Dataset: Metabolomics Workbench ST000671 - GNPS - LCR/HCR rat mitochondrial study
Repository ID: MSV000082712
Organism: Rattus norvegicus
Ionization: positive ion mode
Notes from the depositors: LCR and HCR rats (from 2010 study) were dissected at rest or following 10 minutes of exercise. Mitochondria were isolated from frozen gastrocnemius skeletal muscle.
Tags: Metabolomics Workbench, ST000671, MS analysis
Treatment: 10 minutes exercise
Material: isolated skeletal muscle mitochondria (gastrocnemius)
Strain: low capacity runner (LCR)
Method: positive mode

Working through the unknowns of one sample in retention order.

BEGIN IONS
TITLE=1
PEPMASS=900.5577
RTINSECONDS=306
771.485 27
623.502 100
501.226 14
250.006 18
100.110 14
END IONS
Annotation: Best ion formula, uncertain: C47H83NO13P+.
Peak formulas, by exact mass: 501.226: C24H38O9P+

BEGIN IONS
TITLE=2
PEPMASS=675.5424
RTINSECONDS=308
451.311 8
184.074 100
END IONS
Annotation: Likely formula C37H75N2O6P ([M+H]+, ion C37H76N2O6P+).
Peak formulas, by exact mass: 184.074: C5H15NO4P+

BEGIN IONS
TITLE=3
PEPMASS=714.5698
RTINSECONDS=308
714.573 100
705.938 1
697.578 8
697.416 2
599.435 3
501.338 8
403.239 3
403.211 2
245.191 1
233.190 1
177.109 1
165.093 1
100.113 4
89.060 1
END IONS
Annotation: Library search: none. No formula scored well. Low-mass fragments fit 100.113 C6H14N+, 89.060 C4H9O2+.

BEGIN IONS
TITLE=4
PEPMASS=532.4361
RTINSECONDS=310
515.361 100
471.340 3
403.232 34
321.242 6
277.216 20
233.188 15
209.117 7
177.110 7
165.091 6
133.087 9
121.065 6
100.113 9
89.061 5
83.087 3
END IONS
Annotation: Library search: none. No formula scored well. Low-mass fragments fit 133.087 C6H13O3+, 121.065 C8H9O+, 89.061 C4H9O2+.

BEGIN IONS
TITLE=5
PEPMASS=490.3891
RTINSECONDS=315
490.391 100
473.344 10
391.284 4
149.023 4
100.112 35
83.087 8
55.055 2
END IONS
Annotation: Likely formula C30H51NO4 ([M+H]+, ion C30H52NO4+).
Peak formulas, by exact mass: 55.055: C4H7+; 100.112: C6H14N+; 149.023: C8H5O3+; 391.284: C24H39O4+ loss of C6H13N; 490.391: precursor

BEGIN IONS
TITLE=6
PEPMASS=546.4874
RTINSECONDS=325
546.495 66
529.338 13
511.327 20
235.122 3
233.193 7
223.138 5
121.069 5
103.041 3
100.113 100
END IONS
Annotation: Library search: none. Tentative formulas, best first: C35H64NO3+ 0.56. If right, neutral C35H63NO3, [M+H]+. Low-mass fragments fit 100.113 C6H14N+.

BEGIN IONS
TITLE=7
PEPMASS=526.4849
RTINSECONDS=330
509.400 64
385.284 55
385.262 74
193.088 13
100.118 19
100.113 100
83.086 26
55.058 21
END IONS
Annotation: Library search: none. No formula scored well. Low-mass fragments fit 100.113 C6H14N+, 83.086 C6H11+.

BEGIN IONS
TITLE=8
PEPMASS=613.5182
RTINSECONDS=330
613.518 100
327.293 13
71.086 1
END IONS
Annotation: Best ion formula, uncertain: C40H69O4+. This scan alone may not settle the call.
